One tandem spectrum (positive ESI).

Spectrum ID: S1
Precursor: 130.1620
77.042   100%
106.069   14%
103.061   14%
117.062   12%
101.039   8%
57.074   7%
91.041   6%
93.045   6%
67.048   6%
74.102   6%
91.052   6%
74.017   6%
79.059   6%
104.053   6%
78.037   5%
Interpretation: Unassigned. RT 38 s.

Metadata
Species: Bacillus velezensis and Gaeumannomyces graminis
Mass spectrometer: Xevo G2 Q-Tof
Preparation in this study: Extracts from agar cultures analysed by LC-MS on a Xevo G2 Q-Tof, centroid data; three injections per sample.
Run details: setting: co-culture zone, B. velezensis side; treatment: co-culture with G. graminis
Data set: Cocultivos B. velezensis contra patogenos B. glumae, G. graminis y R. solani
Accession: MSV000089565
